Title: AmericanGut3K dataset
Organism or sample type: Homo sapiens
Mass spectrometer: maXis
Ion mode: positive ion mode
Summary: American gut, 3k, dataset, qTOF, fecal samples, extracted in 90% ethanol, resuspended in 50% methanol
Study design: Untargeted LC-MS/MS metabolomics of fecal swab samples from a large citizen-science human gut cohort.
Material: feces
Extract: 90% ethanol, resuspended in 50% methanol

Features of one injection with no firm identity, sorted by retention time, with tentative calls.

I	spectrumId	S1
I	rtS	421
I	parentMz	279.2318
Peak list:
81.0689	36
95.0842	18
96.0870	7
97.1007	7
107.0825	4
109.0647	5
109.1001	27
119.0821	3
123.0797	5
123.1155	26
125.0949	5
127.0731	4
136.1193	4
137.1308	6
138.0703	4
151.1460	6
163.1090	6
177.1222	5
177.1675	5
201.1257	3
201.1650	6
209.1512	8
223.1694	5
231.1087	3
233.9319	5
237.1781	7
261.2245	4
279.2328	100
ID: The ion is C18H31O2+.

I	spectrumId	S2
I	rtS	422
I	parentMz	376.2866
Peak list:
96.0742	3
107.0891	3
120.0795	26
123.1193	4
127.0081	3
137.1336	4
150.0682	3
166.0859	50 (C9H12NO2+)
173.0146	3
179.1783	3
185.1893	4 (C12H25O+)
195.1231	3
199.1321	7 (C11H19O3+)
206.1786	4
219.1052	3
227.2009	46 (C14H27O2+)
243.1636	4
243.2004	3
252.0865	3
255.2313	100 (C16H31O2+)
256.2380	14
259.2373	2
274.1789	3
279.2299	3
281.8677	3
330.2804	5
374.3819	7
376.2853	4 (C23H38NO3+ (precursor))
ID: [M+H]+ of C23H37NO3; a weak lead is N-Tetradecanoylphenylalanine, CCCCCCCCCCCCCC(=O)NC(Cc1ccccc1)C(=O)O or something close to it. Class: Carboxylic acids and derivatives.
Ranked candidates for C23H37NO3 [M+H]+: N-Tetradecanoylphenylalanine, CCCCCCCCCCCCCC(=O)NC(Cc1ccccc1)C(=O)O, p=0.57 | other, p=0.43

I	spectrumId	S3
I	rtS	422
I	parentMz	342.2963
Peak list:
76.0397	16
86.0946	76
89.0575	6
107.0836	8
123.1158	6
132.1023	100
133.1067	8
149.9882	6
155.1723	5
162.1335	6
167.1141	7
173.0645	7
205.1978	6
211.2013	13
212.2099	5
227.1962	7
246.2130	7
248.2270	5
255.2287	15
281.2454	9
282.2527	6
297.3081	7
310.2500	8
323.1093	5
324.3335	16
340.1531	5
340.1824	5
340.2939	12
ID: By mass alone: 132.1023 C6H14NO2+, 123.1158 C9H15+, 76.0397 C2H6NO2+. No confident formula. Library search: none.

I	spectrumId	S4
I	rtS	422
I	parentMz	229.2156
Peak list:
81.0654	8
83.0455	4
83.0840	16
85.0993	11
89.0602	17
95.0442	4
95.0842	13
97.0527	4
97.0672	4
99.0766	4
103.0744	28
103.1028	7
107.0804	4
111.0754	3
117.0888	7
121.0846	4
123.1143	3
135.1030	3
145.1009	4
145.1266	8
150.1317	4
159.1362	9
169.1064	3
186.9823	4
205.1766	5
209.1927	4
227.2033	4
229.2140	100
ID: By mass alone: 89.0602 C4H9O2+. Commonly read as 89.0602 (polyethylene glycol unit), though other structures fit. No confident formula. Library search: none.

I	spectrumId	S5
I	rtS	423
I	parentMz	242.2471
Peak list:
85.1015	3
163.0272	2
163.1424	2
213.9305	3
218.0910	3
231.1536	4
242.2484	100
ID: The ion is C15H32NO+. A better scan would help confirm this.

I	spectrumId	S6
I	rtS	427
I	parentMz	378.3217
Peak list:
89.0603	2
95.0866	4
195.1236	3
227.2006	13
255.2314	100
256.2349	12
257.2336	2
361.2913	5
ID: Likely formula C20H40O5 ([M+NH4]+, ion C20H44NO5+). Some main peaks are unassigned, so the spectrum may be mixed.

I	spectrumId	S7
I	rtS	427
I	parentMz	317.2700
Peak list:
85.1011	12 (C6H13+)
86.0955	2
95.0839	5
97.1007	4 (C7H13+)
101.0548	3
103.0705	2
109.1039	3
149.0323	2
159.1180	2
211.2005	8
212.2256	3
255.2316	100 (C16H31O2+ loss of C2H6O2)
256.2356	15
256.7326	2
280.2950	3
287.0964	3
315.2148	2
315.3448	2
ID: [M+H]+ of C18H36O4; a weak lead is 2-(2-hydroxyethoxy)ethyl tetradecanoate, CCCCCCCCCCCCCC(=O)OCCOCCO or something close to it. Class: Fatty Acyls. A better scan would help confirm this.
Ranked candidates for C18H36O4 [M+H]+: 2-(2-hydroxyethoxy)ethyl tetradecanoate, CCCCCCCCCCCCCC(=O)OCCOCCO, p=0.69 | other, p=0.31

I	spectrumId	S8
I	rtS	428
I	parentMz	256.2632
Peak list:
79.0547	1 (C6H7+)
81.0703	1 (C6H9+)
83.0853	1 (C6H11+)
85.1021	1
88.0746	2 (C4H10NO+)
102.0893	1
109.1010	1 (C8H13+)
116.1054	1
130.1189	1
131.0963	1
168.1434	1
171.1178	1
212.2428	1
213.1365	1
214.2520	2 (C14H32N+ loss of C2H2O)
233.9649	1
239.1472	1
244.2341	1
254.2566	1
256.2633	100 (C16H34NO+ (precursor))
ID: Likely formula C16H33NO ([M+H]+, ion C16H34NO+).

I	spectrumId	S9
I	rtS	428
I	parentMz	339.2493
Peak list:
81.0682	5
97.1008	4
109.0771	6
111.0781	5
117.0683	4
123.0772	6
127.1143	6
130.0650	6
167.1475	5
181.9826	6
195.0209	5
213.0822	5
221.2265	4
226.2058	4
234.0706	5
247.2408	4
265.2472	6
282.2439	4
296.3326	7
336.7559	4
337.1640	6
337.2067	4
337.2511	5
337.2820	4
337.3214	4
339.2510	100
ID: Best ion formula, uncertain: C18H36NaO4+. A better scan would help confirm this.

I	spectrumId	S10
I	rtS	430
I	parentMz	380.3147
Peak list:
87.0427	9
95.0839	8
100.0740	7
117.0529	3
118.0843	10
121.0665	4
129.0459	3
147.0612	4
147.1074	4
151.1475	4
161.1314	4 (C12H17+)
163.0700	5
179.1823	4
219.2175	4
227.1986	23
228.1997	4
245.1453	4
255.1988	11
255.2311	100 (C16H31O2+)
256.2354	37
257.2386	4
262.1940	4
294.9939	3
349.2896	4
361.2984	12 (C23H39NO2+•)
362.3023	5
363.2881	4 (C23H39O3+ loss of NH3)
378.3844	4
ID: Best ion formula, uncertain: C23H42NO3+.

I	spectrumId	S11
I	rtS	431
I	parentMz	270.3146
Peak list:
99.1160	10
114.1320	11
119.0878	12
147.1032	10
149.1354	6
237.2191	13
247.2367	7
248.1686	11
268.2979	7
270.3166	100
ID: Best ion formula, uncertain: C18H40N+. A better scan would help confirm this.

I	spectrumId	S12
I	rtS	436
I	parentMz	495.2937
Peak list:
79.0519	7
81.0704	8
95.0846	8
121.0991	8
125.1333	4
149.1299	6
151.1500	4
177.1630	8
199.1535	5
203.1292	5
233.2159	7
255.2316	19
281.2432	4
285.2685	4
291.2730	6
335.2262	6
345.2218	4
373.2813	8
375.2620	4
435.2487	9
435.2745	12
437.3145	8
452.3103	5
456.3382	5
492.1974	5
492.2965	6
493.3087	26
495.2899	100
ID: By mass alone: 95.0846 C7H11+, 81.0704 C6H9+. No confident formula. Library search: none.

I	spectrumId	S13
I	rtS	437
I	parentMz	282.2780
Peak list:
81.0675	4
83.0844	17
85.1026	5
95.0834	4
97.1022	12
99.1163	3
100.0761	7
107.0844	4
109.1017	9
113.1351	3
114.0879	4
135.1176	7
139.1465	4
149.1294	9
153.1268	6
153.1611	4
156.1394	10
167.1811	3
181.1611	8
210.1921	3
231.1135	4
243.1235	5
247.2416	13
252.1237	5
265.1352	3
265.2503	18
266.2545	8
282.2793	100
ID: Best ion formula, uncertain: C18H36NO+.

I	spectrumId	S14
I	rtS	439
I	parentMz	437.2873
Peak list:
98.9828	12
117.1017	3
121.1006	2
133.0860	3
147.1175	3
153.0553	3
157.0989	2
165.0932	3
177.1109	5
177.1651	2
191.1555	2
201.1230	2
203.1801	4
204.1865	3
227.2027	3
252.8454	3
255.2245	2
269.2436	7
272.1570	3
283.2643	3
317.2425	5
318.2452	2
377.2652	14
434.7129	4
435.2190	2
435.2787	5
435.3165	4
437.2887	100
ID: Best ion formula, uncertain: C23H42NaO6+.

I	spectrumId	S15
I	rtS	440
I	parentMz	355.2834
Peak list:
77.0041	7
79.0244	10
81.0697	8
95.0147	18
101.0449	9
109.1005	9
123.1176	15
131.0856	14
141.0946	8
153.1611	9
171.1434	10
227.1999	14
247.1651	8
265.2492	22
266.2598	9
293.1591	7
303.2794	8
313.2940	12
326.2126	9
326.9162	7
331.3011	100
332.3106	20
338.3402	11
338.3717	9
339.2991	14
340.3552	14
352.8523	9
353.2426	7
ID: Best ion formula, uncertain: C21H39O4+. A better scan would help confirm this. Some main peaks are unassigned, so the spectrum may be mixed.

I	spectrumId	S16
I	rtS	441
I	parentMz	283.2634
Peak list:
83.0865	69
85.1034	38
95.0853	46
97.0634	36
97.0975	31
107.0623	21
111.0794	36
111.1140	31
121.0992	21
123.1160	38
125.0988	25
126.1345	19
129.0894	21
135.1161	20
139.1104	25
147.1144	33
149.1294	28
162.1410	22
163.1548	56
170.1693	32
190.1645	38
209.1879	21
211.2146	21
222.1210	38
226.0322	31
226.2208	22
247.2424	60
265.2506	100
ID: The ion is C18H35O2+.

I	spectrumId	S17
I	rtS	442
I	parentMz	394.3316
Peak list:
86.0954	54 (C5H12N+)
95.0861	7 (C7H11+)
117.0754	4
123.1202	4
127.1486	3
132.1019	100 (C6H14NO2+)
133.0852	3
133.1069	6
137.0929	3
155.1391	3
158.8770	3
177.0839	3
227.1989	3
245.2247	6
249.1640	3
263.2337	10
269.2590	3
282.2184	3
282.9912	3
297.1994	3
323.2367	2
348.3285	21
349.3294	5
375.3153	10
376.2617	3
376.3066	10
377.3238	5
394.3314	40 (C24H44NO3+ (precursor))
ID: A weak lead: FA 18:2 amide of leucine, C24H43NO3, [M+H]+. A better scan would help confirm this.

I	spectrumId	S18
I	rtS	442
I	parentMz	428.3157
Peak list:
81.0676	7
83.0856	10 (C6H11+)
96.0895	5
102.0673	4
109.1008	4 (C8H13+)
111.1163	5 (C8H15+)
120.0827	62
123.1156	7
155.1424	5 (C10H19O+)
163.1462	5
164.8035	5
166.0869	100 (C9H12NO2+)
167.0890	11
177.1631	4 (C13H21+)
233.2220	4
235.2351	5
245.1940	7
283.2662	10
290.2552	4
291.2671	5 (C20H35O+)
326.3020	4
356.2887	5
375.3003	5
382.3111	7 (C26H40NO+ loss of CH2O2)
383.3066	6
409.2911	4
412.9794	5
428.3104	25 (C27H42NO3+ (precursor))
ID: Likely the lipid FA 18:2 amide of phenylalanine (C27H41NO3, [M+H]+).

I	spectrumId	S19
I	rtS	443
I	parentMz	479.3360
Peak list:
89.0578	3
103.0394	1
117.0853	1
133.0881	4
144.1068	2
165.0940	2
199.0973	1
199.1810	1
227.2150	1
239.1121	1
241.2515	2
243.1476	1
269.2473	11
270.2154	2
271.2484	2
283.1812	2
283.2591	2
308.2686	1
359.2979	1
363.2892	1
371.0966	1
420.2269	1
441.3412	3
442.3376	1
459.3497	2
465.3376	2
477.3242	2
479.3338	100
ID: Best ion formula, uncertain: C28H47O6+. A better scan would help confirm this.
